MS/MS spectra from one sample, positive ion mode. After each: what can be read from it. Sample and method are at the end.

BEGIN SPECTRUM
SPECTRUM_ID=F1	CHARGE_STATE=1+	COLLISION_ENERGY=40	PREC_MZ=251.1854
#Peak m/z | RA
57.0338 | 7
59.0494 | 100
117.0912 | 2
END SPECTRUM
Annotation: Tentatively Tetrapropylene glycol, CC(O)COC(C)COC(C)COC(C)CO (C12H26O5, [M+H]+). Elutes at 3.6 min.
Candidates for C12H26O5 [M+H]+, with the chance of each: Tetrapropylene glycol, CC(O)COC(C)COC(C)COC(C)CO (0.52); CC(O)COCC(C)OC(C)COCC(C)O (0.07); 1-[2-[2-(2-hydroxypropoxy)propoxy]propoxy]propan-2-ol, CC(O)COCC(C)OCC(C)OCC(C)O (0.06); 3-[3-[3-(3-hydroxypropoxy)propoxy]propoxy]propan-1-ol, OCCCOCCCOCCCOCCCO (0.04); something else (0.31)
Peak assignments: 57.0338 C3H5O+; 59.0494 C3H7O+

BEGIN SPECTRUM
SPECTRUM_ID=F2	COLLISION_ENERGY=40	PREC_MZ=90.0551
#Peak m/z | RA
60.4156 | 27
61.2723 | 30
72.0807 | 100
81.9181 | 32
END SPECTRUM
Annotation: Tentative composition C3H8NO2+. A better scan would help confirm this. Much of the strong signal is not assigned to this ion. The spectrum may be mixed. Elutes at 3.7 min.

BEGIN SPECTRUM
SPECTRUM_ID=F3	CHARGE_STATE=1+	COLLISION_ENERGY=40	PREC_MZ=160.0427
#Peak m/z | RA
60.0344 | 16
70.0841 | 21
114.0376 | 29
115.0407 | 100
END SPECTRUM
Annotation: Tentative composition C6H10NO2S+. Much of the strong signal is not assigned to this ion. Elutes at 3.9 min.

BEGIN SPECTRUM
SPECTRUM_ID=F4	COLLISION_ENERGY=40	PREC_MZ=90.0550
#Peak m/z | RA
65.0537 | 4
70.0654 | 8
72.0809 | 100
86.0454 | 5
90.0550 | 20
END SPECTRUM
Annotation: Tentative composition C3H8NO2+. Much of the strong signal is not assigned to this ion. Elutes at 3.9 min.

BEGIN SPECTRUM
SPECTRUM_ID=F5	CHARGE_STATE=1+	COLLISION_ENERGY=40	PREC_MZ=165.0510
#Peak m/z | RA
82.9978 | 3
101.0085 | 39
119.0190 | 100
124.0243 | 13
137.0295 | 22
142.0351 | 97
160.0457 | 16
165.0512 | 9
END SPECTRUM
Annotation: Likely magnesium adduct ion: MgC6H9N2O2+. Elutes at 3.9 min.

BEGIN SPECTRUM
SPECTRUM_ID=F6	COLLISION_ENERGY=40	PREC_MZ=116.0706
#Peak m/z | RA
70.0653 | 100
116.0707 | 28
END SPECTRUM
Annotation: Likely Proline, O=C(O)C1CCCN1 or a close isomer (C5H9NO2, [M+H]+). Elutes at 3.9 min.
Candidates for C5H9NO2 [M+H]+, with the chance of each: Proline, O=C(O)C1CCCN1 (0.49); something else (0.51)
Peak assignments: 70.0653 C4H8N+ loss of CH2O2; 116.0707 precursor

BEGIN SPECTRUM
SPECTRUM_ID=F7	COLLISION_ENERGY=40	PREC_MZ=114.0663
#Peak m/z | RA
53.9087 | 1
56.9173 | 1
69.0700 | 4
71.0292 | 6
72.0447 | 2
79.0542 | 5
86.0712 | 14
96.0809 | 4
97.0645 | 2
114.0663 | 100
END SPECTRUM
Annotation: Ion C4H8N3O+, likely [M+H]+ of C4H7N3O; structure open. Elutes at 3.9 min.

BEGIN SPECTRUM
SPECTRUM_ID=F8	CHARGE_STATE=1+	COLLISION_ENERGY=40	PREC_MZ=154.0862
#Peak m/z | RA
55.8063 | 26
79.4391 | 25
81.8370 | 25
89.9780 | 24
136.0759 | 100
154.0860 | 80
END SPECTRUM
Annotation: Ion C8H12NO2+, likely [M+H]+ of C8H11NO2; structure open. A better scan would help confirm this. Elutes at 4.0 min.
Candidates for C8H11NO2 [M+H]+, with the chance of each: 4-Deoxypyridoxine, Cc1ncc(CO)c(C)c1O (0.37); 5-amino-2-methyl-2-prop-2-enylfuran-3-one, C=CCC1(C)OC(N)=CC1=O (0.03); something else (0.60)
Peak assignments: 136.0759 C8H10NO+ loss of H2O; 154.0860 precursor

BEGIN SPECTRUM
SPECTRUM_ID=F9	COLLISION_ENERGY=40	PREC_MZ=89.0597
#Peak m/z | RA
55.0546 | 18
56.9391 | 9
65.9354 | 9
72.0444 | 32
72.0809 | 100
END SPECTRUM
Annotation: Tentative composition C4H9O2+. A better scan would help confirm this. Much of the strong signal is not assigned to this ion. Elutes at 4.0 min.

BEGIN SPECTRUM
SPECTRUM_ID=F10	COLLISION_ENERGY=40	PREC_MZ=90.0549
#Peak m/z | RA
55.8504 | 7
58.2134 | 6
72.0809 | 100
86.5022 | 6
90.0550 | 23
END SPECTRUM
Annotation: Ion formula C3H8NO2+; adduct and structure open. A better scan would help confirm this. Much of the strong signal is not assigned to this ion. Elutes at 4.1 min.

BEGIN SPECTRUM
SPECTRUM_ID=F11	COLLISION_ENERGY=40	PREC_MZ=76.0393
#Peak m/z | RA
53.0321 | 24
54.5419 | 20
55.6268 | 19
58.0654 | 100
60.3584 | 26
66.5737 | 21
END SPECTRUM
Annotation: Tentative composition C2H6NO2+. A better scan would help confirm this. Much of the strong signal is not assigned to this ion. Elutes at 4.1 min.

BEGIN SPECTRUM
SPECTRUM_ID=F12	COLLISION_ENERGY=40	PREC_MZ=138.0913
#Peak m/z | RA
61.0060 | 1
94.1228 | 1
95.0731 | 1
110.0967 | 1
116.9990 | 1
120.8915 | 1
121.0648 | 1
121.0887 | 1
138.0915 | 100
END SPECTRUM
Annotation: Tentative composition C8H12NO+. Elutes at 4.2 min.
Candidates for C8H11NO [M+H]+, with the chance of each: 5-(2-methylprop-1-enyl)-1,3-dihydropyrrol-2-one, CC(C)=CC1=CCC(=O)N1 (0.11); 4-amino-2,5-dimethylcyclohexa-2,4-dien-1-one, CC1=CC(N)=C(C)CC1=O (0.07); something else (0.82)
Peak assignments: 110.0967 C7H12N+ loss of CO; 121.0648 C8H9O+ loss of NH3; 121.0887 C8H11N+•; 138.0915 precursor

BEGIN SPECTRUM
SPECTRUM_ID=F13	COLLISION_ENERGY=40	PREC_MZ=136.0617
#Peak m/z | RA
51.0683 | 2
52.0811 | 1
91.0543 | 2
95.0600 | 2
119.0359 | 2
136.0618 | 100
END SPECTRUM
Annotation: Tentative composition C5H6N5+. Elutes at 4.2 min.

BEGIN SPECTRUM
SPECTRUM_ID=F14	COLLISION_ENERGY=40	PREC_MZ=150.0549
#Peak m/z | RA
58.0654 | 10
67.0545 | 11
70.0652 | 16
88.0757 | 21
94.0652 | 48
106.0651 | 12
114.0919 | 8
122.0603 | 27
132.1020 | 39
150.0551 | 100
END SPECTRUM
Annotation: Ion formula C8H8NO2+; adduct and structure open. Elutes at 4.2 min.

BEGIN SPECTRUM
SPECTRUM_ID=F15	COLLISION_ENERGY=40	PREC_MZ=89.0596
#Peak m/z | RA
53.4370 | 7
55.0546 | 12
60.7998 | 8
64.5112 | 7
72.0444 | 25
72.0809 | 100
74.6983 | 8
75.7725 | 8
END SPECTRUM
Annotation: Tentative composition C4H9O2+. A better scan would help confirm this. Much of the strong signal is not assigned to this ion. Elutes at 4.2 min.

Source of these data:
Organism: Mus musculus
Instrument: Thermo Q Exactive Plus Orbitrap
Material: bone marrow-derived macrophages
Time: 16 hours
Genotype: wild type
Treatment: IL-4
Dose: 20 ng/mL
Sample: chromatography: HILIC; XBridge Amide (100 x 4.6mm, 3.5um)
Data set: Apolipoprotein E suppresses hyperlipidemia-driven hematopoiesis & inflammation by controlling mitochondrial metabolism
